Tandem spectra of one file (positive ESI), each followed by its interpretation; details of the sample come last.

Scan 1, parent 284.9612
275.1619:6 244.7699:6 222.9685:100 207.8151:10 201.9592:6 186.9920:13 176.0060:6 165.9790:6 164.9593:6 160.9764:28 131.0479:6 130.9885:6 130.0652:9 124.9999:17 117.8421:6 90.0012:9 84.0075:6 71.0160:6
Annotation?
Fragments with one fitting formula: 84.0075 C3H2NO2+. No formula scored well. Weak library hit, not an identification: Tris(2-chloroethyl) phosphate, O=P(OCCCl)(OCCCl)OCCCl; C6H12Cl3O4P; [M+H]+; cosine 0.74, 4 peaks. tR 2523 s.

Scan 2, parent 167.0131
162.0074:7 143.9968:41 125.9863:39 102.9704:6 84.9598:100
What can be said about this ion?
Reads as inorganic or metal-containing ion. (p = 0.80). tR 2504 s.

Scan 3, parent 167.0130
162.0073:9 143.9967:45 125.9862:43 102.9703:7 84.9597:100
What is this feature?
Reads as inorganic or metal-containing ion. (p = 0.80). tR 2502 s.

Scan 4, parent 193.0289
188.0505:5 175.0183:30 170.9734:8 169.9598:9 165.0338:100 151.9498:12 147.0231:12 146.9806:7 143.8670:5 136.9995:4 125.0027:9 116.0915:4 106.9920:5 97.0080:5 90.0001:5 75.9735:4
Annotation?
Losses from the precursor: H2O to 175.0183, CO to 165.0338, CH2O2 to 147.0231. Ranked ion formulas (unconfirmed): C5H9N2O4S+ (score 0.08, explains 32%). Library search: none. tR 2427 s.

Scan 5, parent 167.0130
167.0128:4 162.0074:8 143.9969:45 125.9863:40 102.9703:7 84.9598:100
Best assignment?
Reads as inorganic or metal-containing ion. (p = 0.80). tR 2545 s.

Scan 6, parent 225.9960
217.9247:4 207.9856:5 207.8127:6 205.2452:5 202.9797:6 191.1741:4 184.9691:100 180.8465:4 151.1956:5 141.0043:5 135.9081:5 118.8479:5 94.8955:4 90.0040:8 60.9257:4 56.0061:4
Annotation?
Reads as iron adduct ion (FeC11H8NO+). (p = 0.54). tR 2577 s.

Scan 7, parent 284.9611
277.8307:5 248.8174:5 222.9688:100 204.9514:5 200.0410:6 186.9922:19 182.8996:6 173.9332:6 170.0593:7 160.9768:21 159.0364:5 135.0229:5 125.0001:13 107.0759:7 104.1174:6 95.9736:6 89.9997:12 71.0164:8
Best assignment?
No formula scored well. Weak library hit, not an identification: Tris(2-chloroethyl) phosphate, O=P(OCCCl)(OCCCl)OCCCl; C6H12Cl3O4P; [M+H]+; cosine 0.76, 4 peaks. tR 2525 s.

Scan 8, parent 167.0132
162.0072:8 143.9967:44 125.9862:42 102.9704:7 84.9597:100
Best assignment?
Reads as inorganic or metal-containing ion. (p = 0.80). tR 2423 s.

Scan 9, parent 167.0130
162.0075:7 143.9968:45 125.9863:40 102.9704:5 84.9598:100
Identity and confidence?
Reads as inorganic or metal-containing ion. (p = 0.80). tR 2462 s.

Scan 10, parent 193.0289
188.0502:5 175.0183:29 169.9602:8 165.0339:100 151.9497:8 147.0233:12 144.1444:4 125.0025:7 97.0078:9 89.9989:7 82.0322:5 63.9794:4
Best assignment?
Losses from the precursor: H2O to 175.0183, CO to 165.0339, CH2O2 to 147.0233. No formula scored well. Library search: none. tR 2462 s.

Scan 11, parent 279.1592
207.8189:4 149.0233:100[C8H5O3+] 125.8953:5
What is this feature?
Likely formula C16H22O4 ([M+H]+, ion C16H23O4+). Likely class: Benzene and substituted derivatives. This scan alone may not settle the call. (p = 0.81). tR 2529 s.
Candidates for C16H22O4 [M+H]+, with the chance of each: Dibutyl phthalate, CCCCOC(=O)c1ccccc1C(=O)OCCCC: 24%; Diisobutyl phthalate, CC(C)COC(=O)c1ccccc1C(=O)OCC(C)C: 7%; Octyl hydrogen phthalate, CCCCCCCCOC(=O)c1ccccc1C(=O)O: 5%; 2-O-butan-2-yl 1-O-butyl benzene-1,2-dicarboxylate, CCCCOC(=O)c1ccccc1C(=O)OC(C)CC: 4%; other: 60%

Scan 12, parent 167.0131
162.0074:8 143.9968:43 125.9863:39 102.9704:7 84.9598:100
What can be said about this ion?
Reads as inorganic or metal-containing ion. (p = 0.80). tR 2464 s.

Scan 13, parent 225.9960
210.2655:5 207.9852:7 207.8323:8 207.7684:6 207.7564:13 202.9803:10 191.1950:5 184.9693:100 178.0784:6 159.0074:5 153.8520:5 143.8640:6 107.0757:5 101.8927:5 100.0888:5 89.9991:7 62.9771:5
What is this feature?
Reads as iron adduct ion (FeC11H8NO+). (p = 0.54). tR 2506 s.

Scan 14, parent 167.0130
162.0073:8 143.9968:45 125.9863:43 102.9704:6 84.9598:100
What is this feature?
Reads as inorganic or metal-containing ion. (p = 0.80). tR 2554 s.

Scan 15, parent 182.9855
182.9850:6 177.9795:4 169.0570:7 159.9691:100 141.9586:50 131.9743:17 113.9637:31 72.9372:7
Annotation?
Reads as inorganic or metal-containing ion. (p = 0.80). tR 2441 s.

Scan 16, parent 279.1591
205.0861:4[C12H13O3+] 167.0342:4[C8H7O4+] 149.0233:100[C8H5O3+]
What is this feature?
Likely formula C16H22O4 ([M+H]+, ion C16H23O4+). Likely class: Benzene and substituted derivatives. (p = 0.79). tR 2534 s.
Candidates for C16H22O4 [M+H]+, with the chance of each: Dibutyl phthalate, CCCCOC(=O)c1ccccc1C(=O)OCCCC: 30%; Diisobutyl phthalate, CC(C)COC(=O)c1ccccc1C(=O)OCC(C)C: 3%; other: 67%

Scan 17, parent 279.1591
149.0232:100[C8H5O3+] 90.0022:5
Best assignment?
[M+H]+ of C16H22O4; a weak lead is Dibutyl phthalate, CCCCOC(=O)c1ccccc1C(=O)OCCCC or something close to it. (p = 0.63). tR 2569 s.
Candidates for C16H22O4 [M+H]+, with the chance of each: Dibutyl phthalate, CCCCOC(=O)c1ccccc1C(=O)OCCCC: 34%; other: 66%

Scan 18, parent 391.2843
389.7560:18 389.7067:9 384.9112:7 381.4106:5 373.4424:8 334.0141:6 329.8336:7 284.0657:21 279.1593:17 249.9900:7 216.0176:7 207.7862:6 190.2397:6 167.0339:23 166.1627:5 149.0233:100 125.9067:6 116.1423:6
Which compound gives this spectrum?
Ranked ion formulas (unconfirmed): C24H39O4+ (score 0.09, explains 29%). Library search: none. tR 2568 s.

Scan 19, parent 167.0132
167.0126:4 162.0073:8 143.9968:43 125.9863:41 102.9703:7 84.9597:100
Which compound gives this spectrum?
Reads as inorganic or metal-containing ion. (p = 0.80). tR 2389 s.

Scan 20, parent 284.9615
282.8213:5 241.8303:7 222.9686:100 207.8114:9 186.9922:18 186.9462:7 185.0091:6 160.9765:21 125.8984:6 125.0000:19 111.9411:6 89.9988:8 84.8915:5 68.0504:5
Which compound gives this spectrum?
No formula scored well. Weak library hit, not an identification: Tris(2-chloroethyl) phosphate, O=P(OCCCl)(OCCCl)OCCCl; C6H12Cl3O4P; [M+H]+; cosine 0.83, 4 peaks. tR 2511 s.

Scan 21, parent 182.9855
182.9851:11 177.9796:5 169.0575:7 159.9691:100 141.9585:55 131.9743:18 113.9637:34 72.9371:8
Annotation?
Reads as inorganic or metal-containing ion. (p = 0.80). tR 2397 s.

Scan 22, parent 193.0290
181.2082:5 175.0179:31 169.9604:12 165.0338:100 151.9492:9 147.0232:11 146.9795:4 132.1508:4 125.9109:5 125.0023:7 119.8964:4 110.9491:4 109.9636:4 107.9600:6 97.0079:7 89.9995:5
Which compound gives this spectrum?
Losses from the precursor: H2O to 175.0179, CO to 165.0338, CH2O2 to 147.0232. Ranked ion formulas (unconfirmed): C5H9N2O4S+ (score 0.55, explains 41%). Top candidate: [M+H]+ of C5H8N2O4S. Under C5H9N2O4S+: assigned ions: 175.0179 C5H7N2O3S+, 165.0338 C4H9N2O3S+, 147.0232 C4H7N2O2S+. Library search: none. tR 2486 s.

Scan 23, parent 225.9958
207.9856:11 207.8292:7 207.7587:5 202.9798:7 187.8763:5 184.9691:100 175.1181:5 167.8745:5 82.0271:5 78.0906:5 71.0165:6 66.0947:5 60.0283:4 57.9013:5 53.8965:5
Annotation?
Reads as iron adduct ion (FeC11H8NO+). (p = 0.54). tR 2503 s.

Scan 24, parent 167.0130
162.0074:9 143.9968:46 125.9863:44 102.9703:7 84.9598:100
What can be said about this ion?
Reads as inorganic or metal-containing ion. (p = 0.80). tR 2430 s.

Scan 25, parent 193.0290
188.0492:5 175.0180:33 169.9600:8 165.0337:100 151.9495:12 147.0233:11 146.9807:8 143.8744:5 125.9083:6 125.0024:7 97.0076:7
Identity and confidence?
Losses from the precursor: H2O to 175.0180, CO to 165.0337, CH2O2 to 147.0233. No formula scored well. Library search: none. tR 2485 s.

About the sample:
Organism or sample type: Clavibacter michiganensis
Study design: Actinobacteria isolated from ancient polar environments were cultured and their extracts profiled by LC-MS to assess specialized metabolite potential. Each isolate has two runs, and the study compares metabolite profiles across isolates and taxa.
Strain: KRD186
Data set: Awakening ancient polar Actinobacteria: diversity, evolution and specialized metabolite potential
MassIVE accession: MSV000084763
